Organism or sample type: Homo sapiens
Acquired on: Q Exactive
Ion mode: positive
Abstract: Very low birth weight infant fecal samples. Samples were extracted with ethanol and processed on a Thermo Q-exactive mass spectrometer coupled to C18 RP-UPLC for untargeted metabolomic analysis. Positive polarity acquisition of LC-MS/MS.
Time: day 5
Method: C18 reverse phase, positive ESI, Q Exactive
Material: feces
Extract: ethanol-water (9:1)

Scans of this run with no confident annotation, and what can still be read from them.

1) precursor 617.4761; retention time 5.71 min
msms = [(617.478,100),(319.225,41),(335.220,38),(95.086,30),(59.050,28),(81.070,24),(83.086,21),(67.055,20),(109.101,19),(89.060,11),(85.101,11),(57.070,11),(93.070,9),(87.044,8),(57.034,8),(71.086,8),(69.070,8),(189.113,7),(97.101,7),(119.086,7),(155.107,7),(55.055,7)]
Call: Ion formula probably C36H66NaO6+.
Peak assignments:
- m/z 617.478 C36H66NaO6+ precursor
- m/z 189.113 C9H17O4+
- m/z 155.107 C9H15O2+
- m/z 119.086 C9H11+
- m/z 109.101 C8H13+
- m/z 97.101 C7H13+
- m/z 95.086 C7H11+
- m/z 93.070 C7H9+
- m/z 87.044 C4H7O2+
- m/z 85.101 C6H13+
- m/z 83.086 C6H11+
- m/z 81.070 C6H9+
- m/z 71.086 C5H11+
- m/z 69.070 C5H9+
- m/z 67.055 C5H7+
- m/z 59.050 C3H7O+
- m/z 57.070 C4H9+
- m/z 57.034 C3H5O+
- m/z 55.055 C4H7+

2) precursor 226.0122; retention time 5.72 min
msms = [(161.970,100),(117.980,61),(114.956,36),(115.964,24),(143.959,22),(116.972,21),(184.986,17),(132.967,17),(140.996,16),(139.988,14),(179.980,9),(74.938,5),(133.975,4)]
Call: Likely inorganic or metal-containing ion. Confidence 0.80.

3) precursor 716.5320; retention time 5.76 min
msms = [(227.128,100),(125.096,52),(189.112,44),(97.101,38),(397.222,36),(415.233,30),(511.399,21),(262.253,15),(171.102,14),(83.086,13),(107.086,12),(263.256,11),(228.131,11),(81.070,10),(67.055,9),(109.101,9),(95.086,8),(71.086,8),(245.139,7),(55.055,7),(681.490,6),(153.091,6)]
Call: Ion formula probably C39H74NO10+.
Peak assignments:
- m/z 681.490 C39H69O9+ (loss of H2O + NH3)
- m/z 511.399 C30H55O6+
- m/z 415.233 C21H35O8+
- m/z 262.253 C18H32N+
- m/z 245.139 C12H21O5+
- m/z 227.128 C12H19O4+
- m/z 189.112 C9H17O4+
- m/z 171.102 C9H15O3+
- m/z 153.091 C9H13O2+
- m/z 125.096 C8H13O+
- m/z 109.101 C8H13+
- m/z 107.086 C8H11+
- m/z 97.101 C7H13+
- m/z 95.086 C7H11+
- m/z 83.086 C6H11+
- m/z 81.070 C6H9+
- m/z 71.086 C5H11+
- m/z 67.055 C5H7+
- m/z 55.055 C4H7+

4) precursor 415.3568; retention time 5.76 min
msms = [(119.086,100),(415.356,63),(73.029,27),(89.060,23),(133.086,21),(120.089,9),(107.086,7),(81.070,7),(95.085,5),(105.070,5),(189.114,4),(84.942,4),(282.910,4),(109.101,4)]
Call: Ion formula probably C28H47O2+. Confidence 0.66.
Peak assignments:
- m/z 415.356 C28H47O2+ precursor
- m/z 119.086 C9H11+
- m/z 109.101 C8H13+
- m/z 107.086 C8H11+
- m/z 105.070 C8H9+
- m/z 95.085 C7H11+
- m/z 81.070 C6H9+
- m/z 73.029 C3H5O2+

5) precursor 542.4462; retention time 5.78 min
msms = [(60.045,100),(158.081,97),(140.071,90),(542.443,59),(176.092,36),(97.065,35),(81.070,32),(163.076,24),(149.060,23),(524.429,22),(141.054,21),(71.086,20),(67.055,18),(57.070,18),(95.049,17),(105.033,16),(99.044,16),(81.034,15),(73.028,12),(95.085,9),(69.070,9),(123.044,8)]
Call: Fragments with one fitting formula: 95.085 C7H11+, 81.070 C6H9+, 73.028 C3H5O2+, 71.086 C5H11+, 69.070 C5H9+, 67.055 C5H7+, 60.045 C2H6NO+, 57.070 C4H9+.

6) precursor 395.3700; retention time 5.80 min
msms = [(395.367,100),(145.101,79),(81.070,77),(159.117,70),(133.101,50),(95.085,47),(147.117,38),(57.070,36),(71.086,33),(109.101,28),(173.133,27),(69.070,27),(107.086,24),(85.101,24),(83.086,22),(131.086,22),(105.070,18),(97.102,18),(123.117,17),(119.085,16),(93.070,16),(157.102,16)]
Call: Ion C29H47+, likely [M+H-2H2O]+ of C29H50O2; structure open. Confidence 0.86.
Peak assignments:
- m/z 395.367 C29H47+ precursor
- m/z 173.133 C13H17+
- m/z 159.117 C12H15+
- m/z 157.102 C12H13+
- m/z 147.117 C11H15+
- m/z 145.101 C11H13+
- m/z 133.101 C10H13+
- m/z 131.086 C10H11+
- m/z 123.117 C9H15+
- m/z 119.085 C9H11+
- m/z 109.101 C8H13+
- m/z 107.086 C8H11+
- m/z 105.070 C8H9+
- m/z 97.102 C7H13+
- m/z 95.085 C7H11+
- m/z 93.070 C7H9+
- m/z 85.101 C6H13+
- m/z 83.086 C6H11+
- m/z 81.070 C6H9+
- m/z 71.086 C5H11+
- m/z 69.070 C5H9+
- m/z 57.070 C4H9+

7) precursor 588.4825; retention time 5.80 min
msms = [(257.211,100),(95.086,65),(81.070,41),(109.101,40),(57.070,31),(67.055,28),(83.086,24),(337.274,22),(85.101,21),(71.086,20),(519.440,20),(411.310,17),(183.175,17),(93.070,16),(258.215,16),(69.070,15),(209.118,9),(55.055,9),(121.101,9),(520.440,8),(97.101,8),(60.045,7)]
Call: Ion formula probably C33H66NO7+.
Peak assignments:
- m/z 520.440 C32H58NO4+ (loss of CH8O3)
- m/z 257.211 C15H29O3+
- m/z 209.118 C12H17O3+
- m/z 183.175 C12H23O+
- m/z 121.101 C9H13+
- m/z 109.101 C8H13+
- m/z 97.101 C7H13+
- m/z 95.086 C7H11+
- m/z 93.070 C7H9+
- m/z 85.101 C6H13+
- m/z 83.086 C6H11+
- m/z 81.070 C6H9+
- m/z 71.086 C5H11+
- m/z 69.070 C5H9+
- m/z 67.055 C5H7+
- m/z 57.070 C4H9+
- m/z 55.055 C4H7+

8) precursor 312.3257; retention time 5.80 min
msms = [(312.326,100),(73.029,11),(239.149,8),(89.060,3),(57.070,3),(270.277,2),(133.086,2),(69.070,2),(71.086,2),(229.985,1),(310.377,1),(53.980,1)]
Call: Ion formula probably C20H42NO+. May be an in-source fragment.

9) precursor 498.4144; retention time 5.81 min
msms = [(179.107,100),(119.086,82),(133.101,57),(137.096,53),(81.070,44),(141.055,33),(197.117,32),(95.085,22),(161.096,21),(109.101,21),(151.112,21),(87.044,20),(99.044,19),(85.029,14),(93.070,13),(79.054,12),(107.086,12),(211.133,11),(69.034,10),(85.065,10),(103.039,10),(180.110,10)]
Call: Ion formula probably C29H56NO5+. This ion alone may not settle the call. Confidence 0.70.
Peak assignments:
- m/z 211.133 C12H19O3+
- m/z 197.117 C11H17O3+
- m/z 179.107 C11H15O2+
- m/z 161.096 C11H13O+
- m/z 151.112 C10H15O+
- m/z 141.055 C7H9O3+
- m/z 137.096 C9H13O+
- m/z 133.101 C10H13+
- m/z 119.086 C9H11+
- m/z 109.101 C8H13+
- m/z 107.086 C8H11+
- m/z 103.039 C4H7O3+
- m/z 99.044 C5H7O2+
- m/z 95.085 C7H11+
- m/z 93.070 C7H9+
- m/z 87.044 C4H7O2+
- m/z 85.065 C5H9O+
- m/z 85.029 C4H5O2+
- m/z 81.070 C6H9+
- m/z 79.054 C6H7+
- m/z 69.034 C4H5O+

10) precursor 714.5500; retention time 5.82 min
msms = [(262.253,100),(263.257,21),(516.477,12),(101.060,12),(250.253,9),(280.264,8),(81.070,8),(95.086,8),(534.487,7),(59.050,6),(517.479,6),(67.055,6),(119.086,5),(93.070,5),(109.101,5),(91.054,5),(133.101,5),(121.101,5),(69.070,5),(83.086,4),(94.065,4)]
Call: Ion C40H76NO9+, likely [M+H]+ of C40H75NO9; structure open. Confidence 0.93.
Peak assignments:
- m/z 534.487 C34H64NO3+ (loss of C6H12O6)
- m/z 516.477 C34H62NO2+ (loss of C6H14O7)
- m/z 280.264 C18H34NO+
- m/z 262.253 C18H32N+
- m/z 250.253 C17H32N+
- m/z 133.101 C10H13+
- m/z 121.101 C9H13+
- m/z 119.086 C9H11+
- m/z 109.101 C8H13+
- m/z 101.060 C5H9O2+
- m/z 95.086 C7H11+
- m/z 94.065 C6H8N+
- m/z 93.070 C7H9+
- m/z 91.054 C7H7+
- m/z 83.086 C6H11+
- m/z 81.070 C6H9+
- m/z 69.070 C5H9+
- m/z 67.055 C5H7+
- m/z 59.050 C3H7O+

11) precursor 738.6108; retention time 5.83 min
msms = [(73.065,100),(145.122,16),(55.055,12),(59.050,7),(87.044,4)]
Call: Ion formula probably C40H84NO10+. This ion alone may not settle the call. Confidence 0.60.
Peak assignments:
- m/z 145.122 C8H17O2+
- m/z 87.044 C4H7O2+
- m/z 73.065 C4H9O+
- m/z 59.050 C3H7O+
- m/z 55.055 C4H7+

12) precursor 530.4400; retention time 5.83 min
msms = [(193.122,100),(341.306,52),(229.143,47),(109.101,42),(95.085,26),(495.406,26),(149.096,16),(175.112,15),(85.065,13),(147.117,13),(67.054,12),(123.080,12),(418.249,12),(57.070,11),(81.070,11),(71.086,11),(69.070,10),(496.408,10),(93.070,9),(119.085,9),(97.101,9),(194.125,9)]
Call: Ion formula probably C30H60NO6+. Confidence 0.80.
Peak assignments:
- m/z 495.406 C30H55O5+ (loss of H2O + NH3)
- m/z 341.306 C21H41O3+ (loss of C9H19NO3)
- m/z 229.143 C12H21O4+
- m/z 193.122 C12H17O2+
- m/z 175.112 C12H15O+
- m/z 149.096 C10H13O+
- m/z 147.117 C11H15+
- m/z 123.080 C8H11O+
- m/z 119.085 C9H11+
- m/z 109.101 C8H13+
- m/z 97.101 C7H13+
- m/z 95.085 C7H11+
- m/z 93.070 C7H9+
- m/z 85.065 C5H9O+
- m/z 81.070 C6H9+
- m/z 71.086 C5H11+
- m/z 69.070 C5H9+
- m/z 67.054 C5H7+
- m/z 57.070 C4H9+

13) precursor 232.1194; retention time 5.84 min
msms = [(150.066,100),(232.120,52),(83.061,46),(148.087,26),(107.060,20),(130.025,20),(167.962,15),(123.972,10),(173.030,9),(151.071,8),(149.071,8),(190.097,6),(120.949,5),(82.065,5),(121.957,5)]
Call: Ion C11H14N5O+, likely [M+H]+ of C11H13N5O; structure open. Confidence 0.84.
Peak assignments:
- m/z 232.120 C11H14N5O+ precursor
- m/z 190.097 C10H12N3O+ (loss of CH2N2)
- m/z 150.066 C7H8N3O+ (loss of C4H6N2)
- m/z 149.071 C8H9N2O+ (loss of C3H5N3)
- m/z 148.087 C8H10N3+ (loss of C3H4N2O)
- m/z 107.060 C6H7N2+ (loss of C5H7N3O)
- m/z 83.061 C4H7N2+ (loss of C7H7N3O)
- m/z 82.065 C5H8N+ (loss of C6H6N4O)

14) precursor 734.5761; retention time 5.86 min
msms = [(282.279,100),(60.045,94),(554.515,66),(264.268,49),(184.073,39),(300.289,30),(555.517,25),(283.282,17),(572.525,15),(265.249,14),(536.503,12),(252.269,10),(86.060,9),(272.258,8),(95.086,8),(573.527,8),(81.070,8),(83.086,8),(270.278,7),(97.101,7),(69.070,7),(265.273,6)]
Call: Precursor loses C6H10O5 to 572.525, C6H12O6 to 554.515. Formula candidates: C40H80NO10+ (score 0.52, explains 92%). If C40H80NO10+: peaks explained: 573.527 C38H69O3+, 572.525 C34H70NO5+, 554.515 C34H68NO4+, 536.503 C34H66NO3+, 300.289 C18H38NO2+, 282.279 C18H36NO+, 272.258 C16H34NO2+, 270.278 C17H36NO+, 264.268 C18H34N+, 252.269 C17H34N+, 97.101 C7H13+, 95.086 C7H11+, 86.060 C4H8NO+, 83.086 C6H11+, 81.070 C6H9+, 69.070 C5H9+, 60.045 C2H6NO+. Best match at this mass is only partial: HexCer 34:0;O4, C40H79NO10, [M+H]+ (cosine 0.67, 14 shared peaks). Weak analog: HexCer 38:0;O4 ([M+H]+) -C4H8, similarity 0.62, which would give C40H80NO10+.

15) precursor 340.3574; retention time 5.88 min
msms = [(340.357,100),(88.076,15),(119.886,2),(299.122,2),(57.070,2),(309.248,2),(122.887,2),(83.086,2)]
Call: Ion formula probably C22H46NO+. Confidence 0.87.
Chance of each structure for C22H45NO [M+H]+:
- 0.20 Docosanamide, CCCCCCCCCCCCCCCCCCCCCC(N)=O
- 0.08 4-octadecylmorpholine, CCCCCCCCCCCCCCCCCCN1CCOCC1
- 0.05 2-methyl-N-(10-methyl-10-propan-2-yltetradecyl)propanamide, CCCCC(C)(CCCCCCCCCNC(=O)C(C)C)C(C)C
- 0.03 4-(16-methylheptadecyl)morpholine, CC(C)CCCCCCCCCCCCCCCN1CCOCC1
- 0.64 none of these
Peak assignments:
- m/z 340.357 C22H46NO+ precursor
- m/z 88.076 C4H10NO+
- m/z 83.086 C6H11+
- m/z 57.070 C4H9+

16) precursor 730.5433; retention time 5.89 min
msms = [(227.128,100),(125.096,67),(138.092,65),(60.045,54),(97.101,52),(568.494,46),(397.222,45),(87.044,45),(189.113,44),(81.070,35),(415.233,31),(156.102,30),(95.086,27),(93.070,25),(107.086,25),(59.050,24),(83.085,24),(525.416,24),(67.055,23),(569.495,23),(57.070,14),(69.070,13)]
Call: Ion formula probably C40H76NO10+. Confidence 0.63.
Peak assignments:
- m/z 568.494 C34H66NO5+ (loss of C6H10O5)
- m/z 525.416 C31H57O6+
- m/z 415.233 C21H35O8+
- m/z 397.222 C21H33O7+
- m/z 227.128 C12H19O4+
- m/z 189.113 C9H17O4+
- m/z 156.102 C8H14NO2+
- m/z 138.092 C8H12NO+
- m/z 125.096 C8H13O+
- m/z 107.086 C8H11+
- m/z 97.101 C7H13+
- m/z 95.086 C7H11+
- m/z 93.070 C7H9+
- m/z 87.044 C4H7O2+
- m/z 83.085 C6H11+
- m/z 81.070 C6H9+
- m/z 69.070 C5H9+
- m/z 67.055 C5H7+
- m/z 60.045 C2H6NO+
- m/z 59.050 C3H7O+
- m/z 57.070 C4H9+

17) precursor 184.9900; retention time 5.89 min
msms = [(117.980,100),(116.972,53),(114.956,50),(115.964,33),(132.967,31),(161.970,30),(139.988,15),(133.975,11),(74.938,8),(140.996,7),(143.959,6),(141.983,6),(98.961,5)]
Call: Likely inorganic or metal-containing ion. Confidence 0.80.

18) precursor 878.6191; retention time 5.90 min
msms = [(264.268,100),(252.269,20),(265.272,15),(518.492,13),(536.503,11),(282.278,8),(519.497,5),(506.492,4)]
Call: A weak lead: Hex2Cer 34:1;O3, C46H87NO14, [M+H]+. Confidence 0.73.
Peak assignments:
- m/z 536.503 C34H66NO3+
- m/z 518.492 C34H64NO2+
- m/z 506.492 C33H64NO2+
- m/z 282.278 C18H36NO+
- m/z 264.268 C18H34N+
- m/z 252.269 C17H34N+

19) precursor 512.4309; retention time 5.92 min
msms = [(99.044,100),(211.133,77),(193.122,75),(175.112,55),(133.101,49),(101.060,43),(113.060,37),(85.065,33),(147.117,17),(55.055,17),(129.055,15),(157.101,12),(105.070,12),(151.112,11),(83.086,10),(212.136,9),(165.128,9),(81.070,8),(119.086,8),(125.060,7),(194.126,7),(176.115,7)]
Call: Ion C30H58NO5+, likely [M+NH4]+ of C30H54O5; structure open. Confidence 0.77.
Peak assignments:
- m/z 211.133 C12H19O3+
- m/z 193.122 C12H17O2+
- m/z 175.112 C12H15O+
- m/z 165.128 C11H17O+
- m/z 157.101 C12H13+
- m/z 151.112 C10H15O+
- m/z 147.117 C11H15+
- m/z 133.101 C10H13+
- m/z 129.055 C6H9O3+
- m/z 125.060 C7H9O2+
- m/z 119.086 C9H11+
- m/z 113.060 C6H9O2+
- m/z 105.070 C8H9+
- m/z 101.060 C5H9O2+
- m/z 99.044 C5H7O2+
- m/z 85.065 C5H9O+
- m/z 83.086 C6H11+
- m/z 81.070 C6H9+
- m/z 55.055 C4H7+

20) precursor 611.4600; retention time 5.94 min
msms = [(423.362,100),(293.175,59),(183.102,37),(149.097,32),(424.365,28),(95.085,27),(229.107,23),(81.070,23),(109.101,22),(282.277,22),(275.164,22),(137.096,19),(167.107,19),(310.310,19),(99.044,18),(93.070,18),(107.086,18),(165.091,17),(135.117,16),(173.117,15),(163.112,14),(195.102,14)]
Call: Fragments with one fitting formula: 149.097 C10H13O+, 135.117 C10H15+, 109.101 C8H13+, 107.086 C8H11+, 95.085 C7H11+, 93.070 C7H9+, 81.070 C6H9+.

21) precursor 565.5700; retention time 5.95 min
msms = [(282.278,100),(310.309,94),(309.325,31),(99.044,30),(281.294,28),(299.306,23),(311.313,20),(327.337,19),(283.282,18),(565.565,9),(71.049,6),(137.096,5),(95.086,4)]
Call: [M+H]+ of C36H72N2O2; probably N-[2-(hexadecanoylamino)ethyl]octadecanamide, CCCCCCCCCCCCCCCCCC(=O)NCCNC(=O)CCCCCCCCCCCCCCC or a near isomer. Confidence 0.73.
Chance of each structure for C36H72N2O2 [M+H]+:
- 0.73 N-[2-(hexadecanoylamino)ethyl]octadecanamide, CCCCCCCCCCCCCCCCCC(=O)NCCNC(=O)CCCCCCCCCCCCCCC
- 0.27 none of these
Peak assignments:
- m/z 565.565 C36H73N2O2+ precursor
- m/z 327.337 C20H43N2O+
- m/z 310.309 C20H40NO+
- m/z 309.325 C20H41N2+
- m/z 299.306 C18H39N2O+
- m/z 282.278 C18H36NO+
- m/z 281.294 C18H37N2+
- m/z 137.096 C9H13O+
- m/z 99.044 C5H7O2+
- m/z 95.086 C7H11+
- m/z 71.049 C4H7O+

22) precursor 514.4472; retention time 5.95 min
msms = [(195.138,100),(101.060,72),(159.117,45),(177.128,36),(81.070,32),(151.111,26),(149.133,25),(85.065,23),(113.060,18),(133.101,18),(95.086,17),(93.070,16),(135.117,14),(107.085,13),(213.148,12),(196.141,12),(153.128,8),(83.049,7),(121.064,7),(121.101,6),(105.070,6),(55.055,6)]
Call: Formula candidates: C30H60NO5+ (score 0.79, explains 96%). If C30H60NO5+: assigned ions: 213.148 C12H21O3+, 195.138 C12H19O2+, 177.128 C12H17O+, 159.117 C12H15+, 153.128 C10H17O+, 151.111 C10H15O+, 149.133 C11H17+, 135.117 C10H15+, 133.101 C10H13+, 121.101 C9H13+, 121.064 C8H9O+, 113.060 C6H9O2+, 107.085 C8H11+, 105.070 C8H9+, 101.060 C5H9O2+, 95.086 C7H11+, 93.070 C7H9+, 85.065 C5H9O+, 83.049 C5H7O+, 81.070 C6H9+, 55.055 C4H7+.
